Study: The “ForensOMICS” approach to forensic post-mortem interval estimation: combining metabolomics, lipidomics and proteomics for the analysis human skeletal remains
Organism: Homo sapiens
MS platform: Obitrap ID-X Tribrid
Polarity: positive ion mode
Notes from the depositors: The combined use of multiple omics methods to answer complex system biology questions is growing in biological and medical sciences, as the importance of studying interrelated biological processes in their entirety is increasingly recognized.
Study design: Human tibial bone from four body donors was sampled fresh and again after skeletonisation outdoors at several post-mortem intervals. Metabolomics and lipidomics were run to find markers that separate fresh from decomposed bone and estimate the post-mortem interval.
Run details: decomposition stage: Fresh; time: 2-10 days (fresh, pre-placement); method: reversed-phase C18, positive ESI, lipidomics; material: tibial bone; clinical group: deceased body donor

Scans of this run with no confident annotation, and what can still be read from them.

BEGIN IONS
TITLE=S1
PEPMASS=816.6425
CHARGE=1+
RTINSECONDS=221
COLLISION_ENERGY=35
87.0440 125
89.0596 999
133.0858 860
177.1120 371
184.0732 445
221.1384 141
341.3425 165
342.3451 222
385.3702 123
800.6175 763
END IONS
Fragments with one fitting formula: 133.0858 C6H13O3+, 89.0596 C4H9O2+, 87.0440 C4H7O2+. Possible markers: 133.0858 (polyethylene glycol unit), 89.0596 (polyethylene glycol unit). No formula scored well. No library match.

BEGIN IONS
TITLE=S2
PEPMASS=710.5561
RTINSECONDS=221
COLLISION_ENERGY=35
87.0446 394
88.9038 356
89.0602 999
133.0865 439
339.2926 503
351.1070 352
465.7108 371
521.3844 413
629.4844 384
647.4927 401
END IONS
Best ion formula, uncertain: C41H76NO8+. A better scan would help confirm this.

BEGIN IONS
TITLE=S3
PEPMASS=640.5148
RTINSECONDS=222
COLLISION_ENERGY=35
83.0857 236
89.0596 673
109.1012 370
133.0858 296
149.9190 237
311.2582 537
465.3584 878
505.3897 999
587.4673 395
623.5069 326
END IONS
Best ion formula, uncertain: C37H70NO7+.
Peak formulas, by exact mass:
83.0857 = C6H11+
109.1012 = C8H13+
311.2582 = C19H35O3+
465.3584 = C28H49O5+
587.4673 = C37H63O5+ (2 H2O + NH3 lost)

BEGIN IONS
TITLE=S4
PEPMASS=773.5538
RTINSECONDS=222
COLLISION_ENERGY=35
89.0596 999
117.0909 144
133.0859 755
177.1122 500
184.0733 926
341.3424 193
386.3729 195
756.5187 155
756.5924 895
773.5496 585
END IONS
Probably PC 34:3;O, C42H78NO9P, as [M+H]+. The selected precursor is its M+1 isotope peak. The spectrum may be mixed.

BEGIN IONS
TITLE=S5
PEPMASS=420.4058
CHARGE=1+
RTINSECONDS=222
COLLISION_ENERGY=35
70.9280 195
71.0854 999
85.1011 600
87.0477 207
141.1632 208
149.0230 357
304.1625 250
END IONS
Fragments with one fitting formula: 141.1632 C10H21+, 85.1011 C6H13+, 71.0854 C5H11+. No formula scored well. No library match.

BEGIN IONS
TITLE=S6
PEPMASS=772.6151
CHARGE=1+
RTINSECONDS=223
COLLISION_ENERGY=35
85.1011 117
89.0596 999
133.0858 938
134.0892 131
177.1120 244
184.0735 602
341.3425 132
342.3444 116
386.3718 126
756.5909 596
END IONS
Fragments with one fitting formula: 133.0858 C6H13O3+, 89.0596 C4H9O2+, 85.1011 C6H13+. Possible markers: 133.0858 (polyethylene glycol unit), 89.0596 (polyethylene glycol unit). No formula scored well. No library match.

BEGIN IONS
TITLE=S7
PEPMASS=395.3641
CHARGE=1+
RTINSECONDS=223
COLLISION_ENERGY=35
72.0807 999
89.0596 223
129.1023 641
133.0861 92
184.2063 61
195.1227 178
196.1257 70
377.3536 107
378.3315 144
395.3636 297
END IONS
Best ion formula, uncertain: C24H47N2O2+. This spectrum alone may not be enough to confirm it.
Peak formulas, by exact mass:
72.0807 = C4H10N+
129.1023 = C6H13N2O+
184.2063 = C12H26N+
377.3536 = C24H45N2O+ (H2O lost)
395.3636 = C24H47N2O2+ (precursor)

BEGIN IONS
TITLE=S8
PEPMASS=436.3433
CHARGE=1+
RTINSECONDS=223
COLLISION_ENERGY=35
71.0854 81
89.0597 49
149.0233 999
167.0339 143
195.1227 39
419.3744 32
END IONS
Ion C26H46NO4+, likely [M+NH4]+ of C26H42O4; structure open. Class: Benzene and substituted derivatives.
Ranked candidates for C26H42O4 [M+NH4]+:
Dinonyl phthalate, CCCCCCCCCOC(=O)c1ccccc1C(=O)OCCCCCCCCC, p=0.10
dinonan-2-yl benzene-1,3-dicarboxylate, CCCCCCCC(C)OC(=O)c1cccc(C(=O)OC(C)CCCCCCC)c1, p=0.03
Di(2,6-dimethyl-4-heptyl) phthalate, CC(C)CC(CC(C)C)OC(=O)c1ccccc1C(=O)OC(CC(C)C)CC(C)C, p=0.03
not listed, p=0.84
Peak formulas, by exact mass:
71.0854 = C5H11+
149.0233 = C8H5O3+
167.0339 = C8H7O4+

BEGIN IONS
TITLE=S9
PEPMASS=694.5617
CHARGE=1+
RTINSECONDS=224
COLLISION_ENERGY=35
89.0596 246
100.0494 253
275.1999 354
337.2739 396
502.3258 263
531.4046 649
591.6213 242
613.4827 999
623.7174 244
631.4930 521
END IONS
Fragments with one fitting formula: 89.0596 C4H9O2+. Possible markers: 89.0596 (polyethylene glycol unit). Formula candidates: C41H76NO7+ 0.35. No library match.

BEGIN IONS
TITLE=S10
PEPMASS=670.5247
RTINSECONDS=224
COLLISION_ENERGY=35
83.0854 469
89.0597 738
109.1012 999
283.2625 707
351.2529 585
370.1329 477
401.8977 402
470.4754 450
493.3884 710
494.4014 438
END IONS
Best ion formula, uncertain: C38H72NO8+. The spectrum may be mixed.
Ranked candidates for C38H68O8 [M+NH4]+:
CCCCCCCCCCCCCCCC(=O)OCC(OC(=O)CCCCCCCCCCCCCCC)C1OC(=O)C(O)=C1O, p=0.08
CCCCCCCCCCCCCCCC(=O)OCC(O)C1OC(=O)C(OC(=O)CCCCCCCCCCCCCCC)=C1O, p=0.06
CCCCCCCCCCCCC(O)C1CCC(C(O)CCCC2OC(C)(C)OC2CCCCCC(O)CC2=CC(C)OC2=O)O1, p=0.05
not listed, p=0.81
Peak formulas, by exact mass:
83.0854 = C6H11+
109.1012 = C8H13+
283.2625 = C18H35O2+
351.2529 = C21H35O4+
493.3884 = C30H53O5+

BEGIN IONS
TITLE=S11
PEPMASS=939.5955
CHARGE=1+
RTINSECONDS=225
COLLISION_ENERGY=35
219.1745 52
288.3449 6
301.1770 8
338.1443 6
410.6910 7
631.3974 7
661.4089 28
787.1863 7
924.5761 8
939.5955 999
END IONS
[M+Na]+ of C56H84O10; best candidate, uncertain: CC(C)(C)c1cc(CCC(=O)OCC(CO)(COC(=O)CCc2cc(C(C)(C)C)c(O)c(C(C)(C)C)c2)COC(=O)CCc2cc(C(C)(C)C)c(O)c(C(C)(C)C)c2)cc(C(C)(C)C)c1O. A better scan would help confirm this.
Ranked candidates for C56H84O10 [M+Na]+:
CC(C)(C)c1cc(CCC(=O)OCC(CO)(COC(=O)CCc2cc(C(C)(C)C)c(O)c(C(C)(C)C)c2)COC(=O)CCc2cc(C(C)(C)C)c(O)c(C(C)(C)C)c2)cc(C(C)(C)C)c1O, p=0.67
not listed, p=0.33
Peak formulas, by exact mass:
219.1745 = C15H23O+
301.1770 = C17H26NaO3+
939.5955 = C56H84NaO10+ (precursor)

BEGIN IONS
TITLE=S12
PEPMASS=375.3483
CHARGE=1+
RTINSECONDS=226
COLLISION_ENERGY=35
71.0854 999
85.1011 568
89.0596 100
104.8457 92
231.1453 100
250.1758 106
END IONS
Best ion formula, uncertain: C22H47O4+. A better scan would help confirm this.
Peak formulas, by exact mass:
71.0854 = C5H11+
85.1011 = C6H13+

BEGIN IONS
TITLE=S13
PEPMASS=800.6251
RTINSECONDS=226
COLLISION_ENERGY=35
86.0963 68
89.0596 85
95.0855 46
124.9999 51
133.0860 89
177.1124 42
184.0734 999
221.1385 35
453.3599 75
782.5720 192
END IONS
Fragments with one fitting formula: 133.0860 C6H13O3+, 89.0596 C4H9O2+, 86.0963 C5H12N+. No formula scored well. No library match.

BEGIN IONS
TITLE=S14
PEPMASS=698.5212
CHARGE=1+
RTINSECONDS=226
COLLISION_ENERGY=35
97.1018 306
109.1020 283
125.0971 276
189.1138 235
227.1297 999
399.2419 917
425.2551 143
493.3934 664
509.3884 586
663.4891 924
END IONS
Best ion formula, uncertain: C39H72NO9+.

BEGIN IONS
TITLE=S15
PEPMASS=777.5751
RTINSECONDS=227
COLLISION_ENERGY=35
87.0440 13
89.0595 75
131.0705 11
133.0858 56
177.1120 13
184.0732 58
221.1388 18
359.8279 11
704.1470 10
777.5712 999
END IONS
Fragments with one fitting formula: 133.0858 C6H13O3+, 131.0705 C6H11O3+, 89.0595 C4H9O2+, 87.0440 C4H7O2+. Possible markers: 133.0858 (polyethylene glycol unit), 89.0595 (polyethylene glycol unit). No formula scored well. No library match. The spectrum may be mixed.

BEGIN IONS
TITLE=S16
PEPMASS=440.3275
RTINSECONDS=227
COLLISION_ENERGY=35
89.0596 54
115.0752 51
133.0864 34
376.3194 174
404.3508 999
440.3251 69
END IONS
Neutral losses: HCl to 404.3508. Fragments with one fitting formula: 115.0752 C6H11O2+, 89.0596 C4H9O2+. No formula scored well. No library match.

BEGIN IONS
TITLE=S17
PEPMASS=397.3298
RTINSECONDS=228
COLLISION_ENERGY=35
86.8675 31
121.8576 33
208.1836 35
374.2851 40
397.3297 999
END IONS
Best ion formula, uncertain: C22H46NaO4+. Another ion of the same compound would help confirm this.

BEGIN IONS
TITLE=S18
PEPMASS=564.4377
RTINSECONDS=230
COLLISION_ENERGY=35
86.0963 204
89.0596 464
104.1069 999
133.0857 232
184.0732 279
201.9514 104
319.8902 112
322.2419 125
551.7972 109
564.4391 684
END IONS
A weak lead: LPC O-22:1, C30H62NO6P, [M+H]+.
Peak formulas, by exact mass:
86.0963 = C5H12N+
104.1069 = C5H14NO+
184.0732 = C5H15NO4P+
564.4391 = C30H63NO6P+ (precursor)

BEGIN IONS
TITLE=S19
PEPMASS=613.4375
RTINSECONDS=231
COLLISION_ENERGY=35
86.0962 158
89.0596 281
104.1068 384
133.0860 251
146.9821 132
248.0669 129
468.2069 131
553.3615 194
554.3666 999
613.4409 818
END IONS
Fragments with one fitting formula: 133.0860 C6H13O3+, 104.1068 C5H14NO+, 89.0596 C4H9O2+, 86.0962 C5H12N+. Possible markers: 133.0860 (polyethylene glycol unit), 104.1068 (choline), 89.0596 (polyethylene glycol unit). No formula scored well. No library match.

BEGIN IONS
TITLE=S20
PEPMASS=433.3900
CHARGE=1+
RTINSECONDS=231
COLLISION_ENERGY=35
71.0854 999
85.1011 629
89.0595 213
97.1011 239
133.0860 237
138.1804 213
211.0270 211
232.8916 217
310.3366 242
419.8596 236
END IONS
Best ion formula, uncertain: C25H53O5+. A better scan would help confirm this.
Ranked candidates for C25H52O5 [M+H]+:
2-[2-[2-(2-heptadecoxyethoxy)ethoxy]ethoxy]ethanol, CCCCCCCCCCCCCCCCCOCCOCCOCCOCCO, p=0.11
1-[2-[2-[2-(2-pentoxyethoxy)ethoxy]ethoxy]ethoxy]dodecane, CCCCCCCCCCCCOCCOCCOCCOCCOCCCCC, p=0.04
not listed, p=0.85
Peak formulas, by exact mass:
71.0854 = C5H11+
85.1011 = C6H13+
97.1011 = C7H13+

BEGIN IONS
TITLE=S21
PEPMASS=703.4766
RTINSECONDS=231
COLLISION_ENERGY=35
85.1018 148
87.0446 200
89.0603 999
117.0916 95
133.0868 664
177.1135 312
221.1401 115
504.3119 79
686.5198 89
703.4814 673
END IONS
Fragments with one fitting formula: 89.0603 C4H9O2+, 87.0446 C4H7O2+, 85.1018 C6H13+. Possible markers: 89.0603 (polyethylene glycol unit). No formula scored well. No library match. The spectrum may be mixed.

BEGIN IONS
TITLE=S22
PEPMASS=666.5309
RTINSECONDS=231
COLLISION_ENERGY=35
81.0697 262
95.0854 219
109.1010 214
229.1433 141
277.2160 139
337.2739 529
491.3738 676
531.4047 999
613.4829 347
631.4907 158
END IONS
Best ion formula, uncertain: C39H72NO7+.
Peak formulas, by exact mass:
81.0697 = C6H9+
95.0854 = C7H11+
109.1010 = C8H13+
229.1433 = C12H21O4+
277.2160 = C18H29O2+
337.2739 = C21H37O3+
491.3738 = C30H51O5+
613.4829 = C39H65O5+ (2 H2O + NH3 lost)
631.4907 = C39H67O6+ (H2O + NH3 lost)

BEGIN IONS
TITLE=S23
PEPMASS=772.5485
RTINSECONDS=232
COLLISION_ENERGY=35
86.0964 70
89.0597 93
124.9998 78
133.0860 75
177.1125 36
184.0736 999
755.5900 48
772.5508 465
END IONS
Probably PC 34:3;O, C42H78NO9P, as [M+H]+. The spectrum may be mixed.
Peak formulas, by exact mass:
86.0964 = C5H12N+
124.9998 = C2H6O4P+
184.0736 = C5H15NO4P+
772.5508 = C42H79NO9P+ (precursor)

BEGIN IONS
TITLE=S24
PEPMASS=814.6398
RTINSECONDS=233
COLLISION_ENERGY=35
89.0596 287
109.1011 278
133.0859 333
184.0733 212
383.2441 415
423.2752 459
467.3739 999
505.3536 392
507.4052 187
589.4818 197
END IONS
Fragments with one fitting formula: 133.0859 C6H13O3+, 109.1011 C8H13+, 89.0596 C4H9O2+. Possible markers: 133.0859 (polyethylene glycol unit), 89.0596 (polyethylene glycol unit). No formula scored well. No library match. The spectrum may be mixed.

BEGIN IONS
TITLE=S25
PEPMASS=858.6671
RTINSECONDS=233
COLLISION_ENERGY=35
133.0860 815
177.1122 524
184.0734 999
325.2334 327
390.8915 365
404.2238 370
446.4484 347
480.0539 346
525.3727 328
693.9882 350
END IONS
Fragments with one fitting formula: 133.0860 C6H13O3+. Possible markers: 133.0860 (polyethylene glycol unit). No formula scored well. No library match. The spectrum may be mixed.

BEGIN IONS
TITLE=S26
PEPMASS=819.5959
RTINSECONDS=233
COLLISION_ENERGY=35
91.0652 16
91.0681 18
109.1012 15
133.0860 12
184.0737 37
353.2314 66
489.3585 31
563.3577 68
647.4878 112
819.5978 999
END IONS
Fragments with one fitting formula: 133.0860 C6H13O3+, 109.1012 C8H13+. No formula scored well. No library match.

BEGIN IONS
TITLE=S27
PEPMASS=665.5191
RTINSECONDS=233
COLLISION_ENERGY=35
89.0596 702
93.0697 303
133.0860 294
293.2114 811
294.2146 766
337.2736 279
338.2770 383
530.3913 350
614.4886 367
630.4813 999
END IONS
Best ion formula, uncertain: C37H69N4O6+. A better scan would help confirm this. The spectrum may be mixed.
Peak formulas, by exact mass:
93.0697 = C7H9+
293.2114 = C18H29O3+
337.2736 = C21H37O3+
630.4813 = C37H64N3O5+ (H2O + NH3 lost)

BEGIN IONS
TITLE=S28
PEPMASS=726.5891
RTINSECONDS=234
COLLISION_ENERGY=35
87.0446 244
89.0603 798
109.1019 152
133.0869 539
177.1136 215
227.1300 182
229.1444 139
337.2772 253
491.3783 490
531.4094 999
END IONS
Fragments with one fitting formula: 87.0446 C4H7O2+. No formula scored well. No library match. The spectrum may be mixed.

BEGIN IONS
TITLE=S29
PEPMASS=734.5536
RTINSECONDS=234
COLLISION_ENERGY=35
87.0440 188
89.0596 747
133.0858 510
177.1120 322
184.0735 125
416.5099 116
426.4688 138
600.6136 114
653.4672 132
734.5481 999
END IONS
Fragments with one fitting formula: 133.0858 C6H13O3+, 89.0596 C4H9O2+, 87.0440 C4H7O2+. Possible markers: 133.0858 (polyethylene glycol unit), 89.0596 (polyethylene glycol unit). No formula scored well. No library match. The spectrum may be mixed.

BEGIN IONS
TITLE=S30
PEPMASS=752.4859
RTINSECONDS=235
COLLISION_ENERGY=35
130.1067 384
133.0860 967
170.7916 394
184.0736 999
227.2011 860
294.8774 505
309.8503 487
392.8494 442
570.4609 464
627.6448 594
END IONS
Fragments with one fitting formula: 133.0860 C6H13O3+. Possible markers: 133.0860 (polyethylene glycol unit). No formula scored well. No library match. The spectrum may be mixed.

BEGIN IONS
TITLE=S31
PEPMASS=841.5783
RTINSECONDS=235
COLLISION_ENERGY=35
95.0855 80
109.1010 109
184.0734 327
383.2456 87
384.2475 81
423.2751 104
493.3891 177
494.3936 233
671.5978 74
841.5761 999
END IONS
Fragments with one fitting formula: 109.1010 C8H13+, 95.0855 C7H11+. No formula scored well. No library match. The spectrum may be mixed.

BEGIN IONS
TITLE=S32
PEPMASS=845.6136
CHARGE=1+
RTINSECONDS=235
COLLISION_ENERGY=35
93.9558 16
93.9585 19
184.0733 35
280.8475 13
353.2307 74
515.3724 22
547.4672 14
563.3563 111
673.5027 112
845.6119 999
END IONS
No formula scored well. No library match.

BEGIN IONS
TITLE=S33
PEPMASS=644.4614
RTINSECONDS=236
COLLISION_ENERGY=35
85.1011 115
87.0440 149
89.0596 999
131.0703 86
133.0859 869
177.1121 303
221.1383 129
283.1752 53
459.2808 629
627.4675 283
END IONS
Fragments with one fitting formula: 133.0859 C6H13O3+, 131.0703 C6H11O3+, 89.0596 C4H9O2+, 87.0440 C4H7O2+, 85.1011 C6H13+. Possible markers: 133.0859 (polyethylene glycol unit), 89.0596 (polyethylene glycol unit). No formula scored well. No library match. The spectrum may be mixed.

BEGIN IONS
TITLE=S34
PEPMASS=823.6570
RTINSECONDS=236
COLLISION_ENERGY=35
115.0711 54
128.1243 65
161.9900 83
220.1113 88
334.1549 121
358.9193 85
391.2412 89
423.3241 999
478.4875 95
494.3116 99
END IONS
Best ion formula, uncertain: C54H88NaO4+. A better scan would help confirm this.
Peak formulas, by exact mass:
391.2412 = C30H31+
